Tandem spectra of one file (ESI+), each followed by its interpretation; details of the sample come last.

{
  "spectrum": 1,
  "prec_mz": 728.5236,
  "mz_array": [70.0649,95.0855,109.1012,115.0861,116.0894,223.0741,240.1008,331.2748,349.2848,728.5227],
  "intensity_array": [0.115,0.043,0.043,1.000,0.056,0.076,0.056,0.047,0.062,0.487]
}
By mass alone: 115.0861 C5H11N2O+, 70.0649 C4H8N+. No formula scored well. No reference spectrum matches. Elutes at 18.2 min.

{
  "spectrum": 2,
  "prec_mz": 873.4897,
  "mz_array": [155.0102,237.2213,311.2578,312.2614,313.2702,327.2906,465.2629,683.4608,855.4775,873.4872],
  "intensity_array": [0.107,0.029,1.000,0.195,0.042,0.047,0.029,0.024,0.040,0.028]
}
C41H79O15P2+; most likely C41H78O15P2 as [M+H]+. No structure assigned. Elutes at 18.1 min.
Candidates for C41H78O15P2 [M+H]+, with the chance of each: 0.20 CCCCCCC=CCCCCCCCC(=O)OCC(O)COP(=O)(O)OCC(O)COP(=O)(O)OCC(O)COC(=O)CCCCCCCC=CCCCCCC; 0.80 none of these

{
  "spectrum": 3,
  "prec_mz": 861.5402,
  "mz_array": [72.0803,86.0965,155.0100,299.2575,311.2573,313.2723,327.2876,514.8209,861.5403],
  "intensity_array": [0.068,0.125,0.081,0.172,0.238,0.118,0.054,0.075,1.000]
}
By mass alone: 86.0965 C5H12N+, 72.0803 C4H10N+. No formula scored well. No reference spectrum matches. Elutes at 18.5 min.

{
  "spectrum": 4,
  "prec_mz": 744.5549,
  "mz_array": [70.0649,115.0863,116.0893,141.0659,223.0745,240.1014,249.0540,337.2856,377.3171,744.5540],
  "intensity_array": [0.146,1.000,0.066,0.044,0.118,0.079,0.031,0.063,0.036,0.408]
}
By mass alone: 115.0863 C5H11N2O+, 70.0649 C4H8N+. No formula scored well. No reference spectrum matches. Elutes at 19.9 min.

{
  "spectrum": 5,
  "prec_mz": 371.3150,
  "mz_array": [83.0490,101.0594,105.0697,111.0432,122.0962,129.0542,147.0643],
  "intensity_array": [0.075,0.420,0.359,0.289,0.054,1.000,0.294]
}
Fragment formulas: 147.0643 C6H11O4+, 129.0542 C6H9O3+, 111.0432 C6H7O2+, 105.0697 C8H9+, 101.0594 C5H9O2+, 83.0490 C5H7O+. [M+H]+ of C22H42O4; best candidate, uncertain: Di(2-ethylhexyl) adipate, CCCCC(CC)COC(=O)CCCCC(=O)OCC(CC)CCCC. Elutes at 18.7 min.
Candidates for C22H42O4 [M+H]+, with the chance of each: 0.69 Di(2-ethylhexyl) adipate, CCCCC(CC)COC(=O)CCCCC(=O)OCC(CC)CCCC; 0.05 bis(2,2,4-trimethylpentyl) hexanedioate, CC(C)CC(C)(C)COC(=O)CCCCC(=O)OCC(C)(C)CC(C)C; 0.04 Dioctyl adipate, CCCCCCCCOC(=O)CCCCC(=O)OCCCCCCCC; 0.22 none of these

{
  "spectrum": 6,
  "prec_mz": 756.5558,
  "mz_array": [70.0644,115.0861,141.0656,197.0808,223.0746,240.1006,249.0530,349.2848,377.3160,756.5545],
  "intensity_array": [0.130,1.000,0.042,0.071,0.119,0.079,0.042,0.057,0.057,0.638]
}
By mass alone: 115.0861 C5H11N2O+, 70.0644 C4H8N+. No formula scored well. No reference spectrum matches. Elutes at 19.5 min.

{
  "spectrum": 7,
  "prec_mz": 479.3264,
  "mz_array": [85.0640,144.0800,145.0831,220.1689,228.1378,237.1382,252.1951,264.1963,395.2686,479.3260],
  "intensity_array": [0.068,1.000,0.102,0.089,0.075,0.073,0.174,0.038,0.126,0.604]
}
Assigned ions: 395.2686 C25H35N2O2+, 252.1951 C15H26NO2+, 220.1689 C14H22NO+, 144.0800 C10H10N+. C30H43N2O3+; most likely C30H42N2O3 as [M+H]+. No structure assigned. Elutes at 17.0 min.

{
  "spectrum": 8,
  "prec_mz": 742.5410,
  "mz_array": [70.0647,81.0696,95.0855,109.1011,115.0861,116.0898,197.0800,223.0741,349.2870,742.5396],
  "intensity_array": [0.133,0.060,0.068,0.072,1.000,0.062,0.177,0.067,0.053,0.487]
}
By mass alone: 115.0861 C5H11N2O+, 109.1011 C8H13+, 70.0647 C4H8N+. No formula scored well. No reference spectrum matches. Elutes at 18.7 min.

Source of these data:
Source: Vibrio coralliilyticus
Instrument: impact II
Study design: Reference dataset of bacterial culture extracts contributed to the microbeMASST library. It includes Burkholderia thailandensis isolates grown in culture and Vibrio coralliilyticus and Pseudoalteromonas strains isolated from coral. Culture medium blanks are included.
Sample metadata: material: bacterial culture from coral isolate; extract: dried (lyophilized) material
